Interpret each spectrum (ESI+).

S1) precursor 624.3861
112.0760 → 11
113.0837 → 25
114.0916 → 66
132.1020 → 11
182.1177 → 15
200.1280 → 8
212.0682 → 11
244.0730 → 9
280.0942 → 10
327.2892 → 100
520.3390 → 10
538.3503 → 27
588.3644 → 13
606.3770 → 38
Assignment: Tentative composition C30H59NO10P+. RT 6.7 min.
Assigned peaks: m/z 112.0760 C6H10NO+; m/z 114.0916 C6H12NO+; m/z 132.1020 C6H14NO2+; m/z 182.1177 C10H16NO2+; m/z 200.1280 C10H18NO3+; m/z 212.0682 C6H15NO5P+; m/z 244.0730 C10H15NO4P+; m/z 280.0942 C10H19NO6P+; m/z 327.2892 C20H39O3+; m/z 520.3390 C26H51NO7P+; m/z 538.3503 C26H53NO8P+ (loss of C4H6O2); m/z 588.3644 C30H55NO8P+ (loss of 2 H2O); m/z 606.3770 C30H57NO9P+ (loss of H2O)

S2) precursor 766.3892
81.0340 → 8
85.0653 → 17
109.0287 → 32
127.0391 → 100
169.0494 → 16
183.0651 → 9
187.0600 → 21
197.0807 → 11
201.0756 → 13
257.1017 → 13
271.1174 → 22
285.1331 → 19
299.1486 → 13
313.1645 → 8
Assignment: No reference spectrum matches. No formula scored well. Small ions: 127.0391 C6H7O3+, 109.0287 C6H5O2+, 85.0653 C5H9O+, 81.0340 C5H5O+. RT 6.8 min.

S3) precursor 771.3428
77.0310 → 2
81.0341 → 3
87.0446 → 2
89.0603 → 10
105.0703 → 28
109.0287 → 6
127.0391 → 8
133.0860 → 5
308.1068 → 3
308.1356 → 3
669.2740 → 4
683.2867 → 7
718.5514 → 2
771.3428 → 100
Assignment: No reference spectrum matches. No formula scored well. Small ions: 133.0860 C6H13O3+, 127.0391 C6H7O3+, 109.0287 C6H5O2+, 105.0703 C8H9+, 89.0603 C4H9O2+, 87.0446 C4H7O2+, 81.0341 C5H5O+. Commonly read as 133.0860 (polyethylene glycol unit), 89.0603 (polyethylene glycol unit), though other structures fit. RT 6.8 min.

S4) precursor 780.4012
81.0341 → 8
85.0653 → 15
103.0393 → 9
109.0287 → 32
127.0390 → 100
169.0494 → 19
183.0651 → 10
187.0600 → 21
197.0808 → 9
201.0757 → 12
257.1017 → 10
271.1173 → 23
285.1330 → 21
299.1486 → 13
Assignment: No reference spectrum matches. No formula scored well. Small ions: 127.0390 C6H7O3+, 109.0287 C6H5O2+, 103.0393 C4H7O3+, 85.0653 C5H9O+, 81.0341 C5H5O+. RT 6.8 min.

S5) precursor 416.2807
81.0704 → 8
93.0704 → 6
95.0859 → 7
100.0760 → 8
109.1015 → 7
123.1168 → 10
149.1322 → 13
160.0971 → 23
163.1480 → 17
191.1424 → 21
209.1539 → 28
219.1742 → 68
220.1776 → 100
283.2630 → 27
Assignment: Tentative composition C25H38NO4+. A better scan would help confirm this. RT 6.8 min.
Assigned peaks: m/z 81.0704 C6H9+; m/z 93.0704 C7H9+; m/z 95.0859 C7H11+; m/z 100.0760 C5H10NO+; m/z 109.1015 C8H13+; m/z 123.1168 C9H15+; m/z 149.1322 C11H17+; m/z 160.0971 C7H14NO3+; m/z 163.1480 C12H19+; m/z 191.1424 C13H19O+; m/z 209.1539 C13H21O2+; m/z 219.1742 C15H23O+
Ranked candidates for C25H37NO4 [M+H]+: 0.22 Piericidin-A1-CD, CC=C(C)C(O)C(C)C=C(C)C=CCC(C)=CCc1[nH]c(OC)c(OC)c(=O)c1C; 0.04 CC=C(C)C(O)C(C)C=CC(C)=CCC(C)=CCc1[nH]c(OC)c(OC)c(=O)c1C; 0.03 COc1[nH]c(CC=C(C)CC=CC(C)=CC(C)C=C(C)C(C)O)c(C)c(=O)c1OC; 0.03 CC=CC(OC)C(C)C=C(C)C=CCC(C)=CCc1[nH]c(OC)c(OC)c(=O)c1C; 0.68 other

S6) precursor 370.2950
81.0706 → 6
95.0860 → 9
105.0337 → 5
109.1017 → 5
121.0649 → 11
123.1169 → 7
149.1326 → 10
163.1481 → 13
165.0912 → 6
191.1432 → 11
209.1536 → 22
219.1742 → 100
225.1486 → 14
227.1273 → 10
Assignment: Tentative composition C21H40NO4+. Much of the strong signal is not assigned to this ion. RT 6.9 min.

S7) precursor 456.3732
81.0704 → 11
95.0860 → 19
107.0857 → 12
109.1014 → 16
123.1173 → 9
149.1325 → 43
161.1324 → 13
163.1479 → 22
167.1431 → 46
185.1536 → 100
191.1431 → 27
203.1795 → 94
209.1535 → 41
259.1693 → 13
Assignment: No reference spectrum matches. No formula scored well. Small ions: 167.1431 C11H19O+, 163.1479 C12H19+, 161.1324 C12H17+, 149.1325 C11H17+, 123.1173 C9H15+, 109.1014 C8H13+, 107.0857 C8H11+, 95.0860 C7H11+, 81.0704 C6H9+. RT 6.9 min.

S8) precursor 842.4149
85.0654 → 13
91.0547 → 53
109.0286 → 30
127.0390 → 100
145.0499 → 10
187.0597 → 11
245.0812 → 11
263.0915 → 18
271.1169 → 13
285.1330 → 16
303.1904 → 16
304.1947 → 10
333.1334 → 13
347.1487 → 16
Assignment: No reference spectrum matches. No formula scored well. Small ions: 127.0390 C6H7O3+, 109.0286 C6H5O2+, 91.0547 C7H7+, 85.0654 C5H9O+. Commonly read as 91.0547 (benzyl or tropylium), though other structures fit. RT 6.9 min.

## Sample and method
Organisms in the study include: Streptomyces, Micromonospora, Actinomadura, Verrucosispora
Mass spectrometer: Q Exactive
Preparation in this study: Strains grown 7 days in medium A1 at 30 C, broth extracted with EtOAc, dissolved in MeOH at 2 mg/mL; Vanquish UHPLC, Kinetex C18 column, Q Exactive positive mode DDA.
This injection: extract: ethyl acetate; time: 7 days; strain: PTE-049; medium: medium A1; method: Q Exactive, C18, positive mode; material: bacterial culture crude extract
Project: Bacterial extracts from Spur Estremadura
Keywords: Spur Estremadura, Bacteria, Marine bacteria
